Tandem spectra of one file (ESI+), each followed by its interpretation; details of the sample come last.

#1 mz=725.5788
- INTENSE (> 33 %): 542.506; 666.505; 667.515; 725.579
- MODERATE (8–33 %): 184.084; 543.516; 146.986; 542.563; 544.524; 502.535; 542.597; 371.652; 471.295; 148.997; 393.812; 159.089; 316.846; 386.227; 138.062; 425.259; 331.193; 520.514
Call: Mass differences fit C3H9N to 666.505. Retention 769 s.

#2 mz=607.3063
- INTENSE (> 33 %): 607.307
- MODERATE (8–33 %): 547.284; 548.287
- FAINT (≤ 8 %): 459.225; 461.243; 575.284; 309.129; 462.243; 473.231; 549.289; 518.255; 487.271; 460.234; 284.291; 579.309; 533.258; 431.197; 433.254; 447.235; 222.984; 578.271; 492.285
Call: Mass differences fit CH4O to 575.284, C2H4O2 to 547.284. Retention 791 s.

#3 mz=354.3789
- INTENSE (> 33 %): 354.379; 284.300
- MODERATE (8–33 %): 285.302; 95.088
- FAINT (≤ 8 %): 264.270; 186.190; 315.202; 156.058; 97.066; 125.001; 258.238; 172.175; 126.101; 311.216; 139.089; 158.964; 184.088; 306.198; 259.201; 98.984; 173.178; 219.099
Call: Unknown. Retention 831 s.

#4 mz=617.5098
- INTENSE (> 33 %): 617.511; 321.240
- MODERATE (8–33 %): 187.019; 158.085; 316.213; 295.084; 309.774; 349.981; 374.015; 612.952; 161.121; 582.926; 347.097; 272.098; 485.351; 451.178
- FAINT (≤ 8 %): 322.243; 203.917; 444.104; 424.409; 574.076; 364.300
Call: Composition C37H70NaO5+; not identified further. A better scan would help confirm this. Retention 940 s.

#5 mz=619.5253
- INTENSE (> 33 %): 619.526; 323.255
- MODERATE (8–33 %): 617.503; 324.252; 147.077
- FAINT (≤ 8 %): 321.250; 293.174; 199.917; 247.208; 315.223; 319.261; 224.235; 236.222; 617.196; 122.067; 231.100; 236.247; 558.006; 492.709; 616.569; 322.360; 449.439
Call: Ion formula probably C37H70NaO5+. What was isolated is the M+2 isotope of that ion. Confidence 0.57. Retention 950 s.

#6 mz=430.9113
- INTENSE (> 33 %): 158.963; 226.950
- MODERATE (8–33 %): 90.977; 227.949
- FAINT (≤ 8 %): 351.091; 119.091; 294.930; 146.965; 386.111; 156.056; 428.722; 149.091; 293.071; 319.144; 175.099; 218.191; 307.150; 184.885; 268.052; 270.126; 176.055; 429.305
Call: Likely inorganic or metal-containing ion. A better scan would help confirm this. Confidence 0.68. Retention 971 s.

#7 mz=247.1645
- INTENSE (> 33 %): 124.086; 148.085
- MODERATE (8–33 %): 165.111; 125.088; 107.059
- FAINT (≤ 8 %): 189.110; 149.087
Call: Peaks explained: 148.085 C8H10N3+, 124.086 C6H10N3+, 107.059 C6H7N2+. Ion formula probably C12H19N6+. Confidence 0.74. Retention 972 s.

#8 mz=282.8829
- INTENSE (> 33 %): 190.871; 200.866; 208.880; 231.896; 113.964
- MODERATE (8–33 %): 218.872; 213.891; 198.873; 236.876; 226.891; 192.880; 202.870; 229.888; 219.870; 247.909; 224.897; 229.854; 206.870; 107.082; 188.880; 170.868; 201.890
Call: Likely inorganic or metal-containing ion. A better scan would help confirm this. Confidence 0.78. Retention 987 s.

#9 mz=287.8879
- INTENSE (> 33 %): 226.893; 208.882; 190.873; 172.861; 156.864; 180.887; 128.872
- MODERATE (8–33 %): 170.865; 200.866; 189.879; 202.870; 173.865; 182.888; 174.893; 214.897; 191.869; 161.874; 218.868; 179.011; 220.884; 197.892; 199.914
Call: Likely inorganic or metal-containing ion. A better scan would help confirm this. Confidence 0.77. Retention 989 s.

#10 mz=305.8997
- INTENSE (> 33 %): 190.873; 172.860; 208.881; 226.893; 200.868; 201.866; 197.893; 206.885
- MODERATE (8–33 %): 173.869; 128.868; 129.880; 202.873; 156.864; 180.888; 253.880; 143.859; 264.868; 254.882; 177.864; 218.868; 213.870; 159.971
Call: Likely inorganic or metal-containing ion. A better scan would help confirm this. Confidence 0.78. Retention 990 s.

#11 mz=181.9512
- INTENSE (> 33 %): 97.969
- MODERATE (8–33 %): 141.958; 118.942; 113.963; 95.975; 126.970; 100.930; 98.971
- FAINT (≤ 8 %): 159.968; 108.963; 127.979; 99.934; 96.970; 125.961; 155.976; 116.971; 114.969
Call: Likely inorganic or metal-containing ion. Confidence 0.80. Retention 994 s.

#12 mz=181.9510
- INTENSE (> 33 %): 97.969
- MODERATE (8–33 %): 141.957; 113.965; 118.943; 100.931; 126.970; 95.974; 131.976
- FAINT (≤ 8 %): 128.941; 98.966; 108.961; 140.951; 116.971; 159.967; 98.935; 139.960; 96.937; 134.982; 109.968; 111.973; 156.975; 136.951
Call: Likely inorganic or metal-containing ion. Confidence 0.80. Retention 997 s.

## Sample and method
Organism or sample type: Homo sapiens
Acquired on: maXis
Study design: MS/MS data were collected from human stool samples in a time course study.
Method: maXis instrument, MS/MS
Material: stool
Study: Human Stool Study from Human Stool
Repository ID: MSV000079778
